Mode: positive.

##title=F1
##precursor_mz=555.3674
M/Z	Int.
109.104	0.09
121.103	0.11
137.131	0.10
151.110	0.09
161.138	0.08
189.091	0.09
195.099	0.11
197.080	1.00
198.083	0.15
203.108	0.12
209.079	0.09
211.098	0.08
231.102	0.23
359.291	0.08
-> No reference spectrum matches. No formula scored well. tR 9.0 min.

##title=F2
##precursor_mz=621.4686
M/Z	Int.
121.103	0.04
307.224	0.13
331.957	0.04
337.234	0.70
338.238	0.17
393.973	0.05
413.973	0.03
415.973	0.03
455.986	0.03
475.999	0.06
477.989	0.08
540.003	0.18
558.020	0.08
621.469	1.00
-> Best ion formula, uncertain: C35H66NaO7+. tR 8.4 min.

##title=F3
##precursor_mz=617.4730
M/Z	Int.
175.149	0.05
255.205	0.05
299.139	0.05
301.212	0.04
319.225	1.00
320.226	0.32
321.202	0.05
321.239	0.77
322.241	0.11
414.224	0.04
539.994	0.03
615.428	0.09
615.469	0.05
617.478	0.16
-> C36H66NaO6+; most likely C36H66O6 as [M+Na]+. No structure assigned. tR 8.9 min.

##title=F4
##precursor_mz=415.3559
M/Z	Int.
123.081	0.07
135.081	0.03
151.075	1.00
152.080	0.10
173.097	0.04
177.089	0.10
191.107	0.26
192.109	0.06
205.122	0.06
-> Best ion formula, uncertain: C28H47O2+. Class: Prenol lipids. tR 8.9 min.
Ranked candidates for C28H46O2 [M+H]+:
- CC(C)=CCCC(C)CCCC(C)CCCC1(C)CCc2cc(O)c(C)c(C)c2O1: 0.15
- CC(C)=CCCC(C)CCCC(C)CCCC1(C)CCc2c(C)c(O)cc(C)c2O1: 0.13
- not listed: 0.72

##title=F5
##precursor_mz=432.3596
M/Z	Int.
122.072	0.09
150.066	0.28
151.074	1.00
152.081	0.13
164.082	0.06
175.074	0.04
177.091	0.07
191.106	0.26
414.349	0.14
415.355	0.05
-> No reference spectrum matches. No formula scored well. Losses from the precursor: H2O to 414.349. Low-mass fragments fit 152.081 C7H10N3O+. tR 8.9 min.

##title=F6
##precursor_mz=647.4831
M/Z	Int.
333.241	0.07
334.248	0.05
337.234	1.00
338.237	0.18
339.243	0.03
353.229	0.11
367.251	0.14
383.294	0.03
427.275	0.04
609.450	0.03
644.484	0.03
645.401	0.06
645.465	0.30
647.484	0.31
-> C37H68NaO7+; most likely C37H68O7 as [M+Na]+. No structure assigned. This ion alone may not settle the call. tR 8.8 min.

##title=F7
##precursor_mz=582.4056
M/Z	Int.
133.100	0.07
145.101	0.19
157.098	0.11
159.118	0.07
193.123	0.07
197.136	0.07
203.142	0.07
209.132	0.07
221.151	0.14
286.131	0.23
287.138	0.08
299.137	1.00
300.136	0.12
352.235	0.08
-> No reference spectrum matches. No formula scored well. Low-mass fragments fit 145.101 C11H13+. tR 9.3 min.

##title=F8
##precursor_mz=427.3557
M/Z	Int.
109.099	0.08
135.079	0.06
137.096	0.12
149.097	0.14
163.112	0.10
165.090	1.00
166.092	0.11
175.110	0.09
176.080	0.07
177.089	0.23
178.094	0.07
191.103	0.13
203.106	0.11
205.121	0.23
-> Best ion formula, uncertain: C29H47O2+. This ion alone may not settle the call. tR 8.5 min.

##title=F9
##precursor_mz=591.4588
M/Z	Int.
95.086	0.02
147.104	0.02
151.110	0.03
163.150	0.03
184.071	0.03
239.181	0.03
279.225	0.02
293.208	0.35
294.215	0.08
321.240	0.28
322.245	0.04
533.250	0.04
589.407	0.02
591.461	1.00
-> Best ion formula, uncertain: C34H64NaO6+. A better scan would help confirm this. tR 8.6 min.

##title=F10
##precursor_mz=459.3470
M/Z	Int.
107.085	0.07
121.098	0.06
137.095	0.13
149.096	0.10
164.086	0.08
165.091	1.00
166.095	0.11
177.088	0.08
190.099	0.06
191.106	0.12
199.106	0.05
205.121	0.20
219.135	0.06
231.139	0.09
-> Best ion formula, uncertain: C29H47O4+. Class: Prenol lipids. tR 8.9 min.

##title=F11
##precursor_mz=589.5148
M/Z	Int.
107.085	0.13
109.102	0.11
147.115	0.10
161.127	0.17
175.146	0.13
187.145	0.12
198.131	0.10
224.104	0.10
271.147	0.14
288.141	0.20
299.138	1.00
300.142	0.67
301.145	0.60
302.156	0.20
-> Best ion formula, uncertain: C38H69O4+. A better scan would help confirm this. Much of the strong signal is not assigned to this ion. tR 9.3 min.

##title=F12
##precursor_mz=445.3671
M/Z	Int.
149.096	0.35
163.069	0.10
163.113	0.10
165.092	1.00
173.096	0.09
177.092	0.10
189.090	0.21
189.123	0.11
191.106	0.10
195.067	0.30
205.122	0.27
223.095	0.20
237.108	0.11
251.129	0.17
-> Best ion formula, uncertain: C29H49O3+. Class: Prenol lipids. tR 8.5 min.

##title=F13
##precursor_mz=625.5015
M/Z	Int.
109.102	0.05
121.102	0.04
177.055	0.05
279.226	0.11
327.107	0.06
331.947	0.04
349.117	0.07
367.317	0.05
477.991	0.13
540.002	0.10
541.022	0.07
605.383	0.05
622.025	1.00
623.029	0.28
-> Best ion formula, uncertain: C37H69O7+. This ion alone may not settle the call. Much of the strong signal is not assigned to this ion. tR 8.7 min.

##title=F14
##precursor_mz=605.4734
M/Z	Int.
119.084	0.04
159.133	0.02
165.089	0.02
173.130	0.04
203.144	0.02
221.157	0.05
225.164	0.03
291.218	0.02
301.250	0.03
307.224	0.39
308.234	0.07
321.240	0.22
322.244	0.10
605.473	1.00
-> Best ion formula, uncertain: C35H66NaO6+. A better scan would help confirm this. tR 9.3 min.

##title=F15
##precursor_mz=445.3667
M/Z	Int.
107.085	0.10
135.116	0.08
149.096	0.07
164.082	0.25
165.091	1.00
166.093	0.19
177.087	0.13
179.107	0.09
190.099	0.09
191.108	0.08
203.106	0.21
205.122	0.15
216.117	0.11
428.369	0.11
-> C29H49O3+; most likely C29H48O3 as [M+H]+. No structure assigned. Class: Prenol lipids. tR 9.1 min.

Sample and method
Species: Mus musculus
Instrument: maXis
Study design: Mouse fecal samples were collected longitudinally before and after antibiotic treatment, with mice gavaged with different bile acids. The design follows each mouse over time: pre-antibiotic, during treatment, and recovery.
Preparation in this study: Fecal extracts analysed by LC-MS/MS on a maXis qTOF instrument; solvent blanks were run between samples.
Treatment: antibiotics (ampicillin, vancomycin, neomycin, metronidazole) and bile acid gavage
Time: before antibiotics
Material: feces
Method: maXis qTOF, LC-MS/MS
Dataset: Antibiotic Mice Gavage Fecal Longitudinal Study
